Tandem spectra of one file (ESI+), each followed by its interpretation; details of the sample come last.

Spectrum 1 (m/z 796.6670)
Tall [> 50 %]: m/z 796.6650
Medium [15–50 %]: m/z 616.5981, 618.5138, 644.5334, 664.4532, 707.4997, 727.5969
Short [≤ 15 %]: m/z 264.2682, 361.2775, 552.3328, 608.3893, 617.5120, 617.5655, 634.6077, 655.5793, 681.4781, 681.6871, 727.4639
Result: Ion formula probably C47H90NO8+. RT 479 s.

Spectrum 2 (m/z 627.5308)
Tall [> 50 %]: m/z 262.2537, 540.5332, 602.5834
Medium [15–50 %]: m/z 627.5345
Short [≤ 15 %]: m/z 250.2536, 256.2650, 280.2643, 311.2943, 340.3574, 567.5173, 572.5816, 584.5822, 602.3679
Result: Ion formula probably C41H71O4+. Another ion of the same compound would help confirm this. Much of the strong signal is not assigned to this ion. RT 485 s.

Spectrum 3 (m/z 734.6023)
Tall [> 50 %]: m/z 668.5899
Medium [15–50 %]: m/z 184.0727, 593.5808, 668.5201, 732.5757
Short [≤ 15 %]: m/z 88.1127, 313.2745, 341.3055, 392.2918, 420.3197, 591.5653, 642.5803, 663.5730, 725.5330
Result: Ion formula probably C41H85NO7P+. A better scan would help confirm this. RT 486 s.

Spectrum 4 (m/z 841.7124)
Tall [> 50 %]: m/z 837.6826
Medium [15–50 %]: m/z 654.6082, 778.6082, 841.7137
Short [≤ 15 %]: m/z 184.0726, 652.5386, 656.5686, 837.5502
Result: Ion formula probably C49H98N2O6P+. Much of the strong signal is not assigned to this ion. RT 489 s.

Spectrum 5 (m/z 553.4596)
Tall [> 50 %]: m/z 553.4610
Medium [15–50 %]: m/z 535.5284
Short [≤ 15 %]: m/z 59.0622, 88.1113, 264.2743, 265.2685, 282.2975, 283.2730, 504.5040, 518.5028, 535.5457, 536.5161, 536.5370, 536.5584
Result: Ion formula C35H62NaO3+; adduct and structure open. Another ion of the same compound would help confirm this. RT 490 s.

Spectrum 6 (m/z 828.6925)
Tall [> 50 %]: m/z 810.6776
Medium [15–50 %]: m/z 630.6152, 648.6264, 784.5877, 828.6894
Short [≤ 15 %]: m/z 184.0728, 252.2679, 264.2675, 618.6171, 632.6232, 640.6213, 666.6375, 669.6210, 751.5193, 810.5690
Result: Ion formula probably C48H94NO9+. Another ion of the same compound would help confirm this. RT 493 s.

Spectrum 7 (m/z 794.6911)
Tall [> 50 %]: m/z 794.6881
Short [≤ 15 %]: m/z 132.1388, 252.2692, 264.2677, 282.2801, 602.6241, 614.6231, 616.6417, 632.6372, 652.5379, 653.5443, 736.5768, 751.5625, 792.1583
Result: Ion C48H92NO7+, likely [M+H-H2O]+ of C48H93NO8; structure open. RT 502 s.
Peak formulas, by exact mass: 132.1388: C7H18NO+; 252.2692: C17H34N+; 264.2677: C18H34N+; 282.2801: C18H36NO+; 602.6241: C41H80NO+; 614.6231: C42H80NO+; 616.6417: C42H82NO+; 632.6372: C42H82NO2+; 794.6881: C48H92NO7+ (precursor)

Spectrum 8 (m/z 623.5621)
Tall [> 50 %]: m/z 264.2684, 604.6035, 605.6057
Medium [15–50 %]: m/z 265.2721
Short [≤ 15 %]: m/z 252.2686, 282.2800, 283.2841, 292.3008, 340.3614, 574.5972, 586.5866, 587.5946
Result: Ion formula probably C39H75O5+. Much of the strong signal is not assigned to this ion. RT 506 s.

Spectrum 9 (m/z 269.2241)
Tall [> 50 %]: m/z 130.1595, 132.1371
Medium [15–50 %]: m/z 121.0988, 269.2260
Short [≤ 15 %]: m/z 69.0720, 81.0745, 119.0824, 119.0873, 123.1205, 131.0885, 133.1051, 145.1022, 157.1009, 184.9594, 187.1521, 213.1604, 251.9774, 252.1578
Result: By mass alone: 130.1595 C8H20N+. RT 543 s.

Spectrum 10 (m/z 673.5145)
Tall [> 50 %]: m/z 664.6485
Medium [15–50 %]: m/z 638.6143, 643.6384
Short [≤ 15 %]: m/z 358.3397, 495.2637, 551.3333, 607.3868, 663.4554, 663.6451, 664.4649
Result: Likely inorganic or metal-containing ion. RT 554 s.

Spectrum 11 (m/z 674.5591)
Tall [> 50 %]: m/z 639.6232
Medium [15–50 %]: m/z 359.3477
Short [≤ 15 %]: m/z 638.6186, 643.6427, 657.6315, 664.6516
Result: Likely inorganic or metal-containing ion. RT 554 s.

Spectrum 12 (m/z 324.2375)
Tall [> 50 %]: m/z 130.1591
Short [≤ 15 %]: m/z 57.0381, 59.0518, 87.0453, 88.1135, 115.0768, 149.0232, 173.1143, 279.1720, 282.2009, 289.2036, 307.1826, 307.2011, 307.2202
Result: By mass alone: 130.1591 C8H20N+. Ranked ion formulas (unconfirmed): C15H34NO6+, score 0.09. RT 573 s.

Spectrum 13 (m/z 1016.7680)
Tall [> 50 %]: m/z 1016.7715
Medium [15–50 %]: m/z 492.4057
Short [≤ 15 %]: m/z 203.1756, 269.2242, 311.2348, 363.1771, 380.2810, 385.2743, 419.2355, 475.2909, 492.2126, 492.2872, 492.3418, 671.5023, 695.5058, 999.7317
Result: Ion formula probably C67H102NO6+. RT 584 s.
Peak formulas, by exact mass: 380.2810: C22H38NO4+; 385.2743: C25H37O3+; 492.4057: C30H54NO4+; 671.5023: C45H67O4+; 695.5058: C47H67O4+; 1016.7715: C67H102NO6+ (precursor)

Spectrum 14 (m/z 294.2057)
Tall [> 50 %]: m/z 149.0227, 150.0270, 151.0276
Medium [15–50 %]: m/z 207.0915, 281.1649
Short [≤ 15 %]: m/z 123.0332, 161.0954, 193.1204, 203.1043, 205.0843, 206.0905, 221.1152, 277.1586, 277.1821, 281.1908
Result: Ion formula probably C17H28NO3+. RT 588 s.

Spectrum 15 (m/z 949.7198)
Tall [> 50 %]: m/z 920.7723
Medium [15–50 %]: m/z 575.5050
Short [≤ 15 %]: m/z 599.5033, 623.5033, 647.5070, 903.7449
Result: Ion formula probably C61H98NaO6+. Another ion of the same compound would help confirm this. Much of the strong signal is not assigned to this ion. RT 605 s.

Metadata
Species: Mus musculus
Material: retinal tissue
Genotype: Abca1/Abcg1 double knockout, cone specific
Time: 1 year old
Title: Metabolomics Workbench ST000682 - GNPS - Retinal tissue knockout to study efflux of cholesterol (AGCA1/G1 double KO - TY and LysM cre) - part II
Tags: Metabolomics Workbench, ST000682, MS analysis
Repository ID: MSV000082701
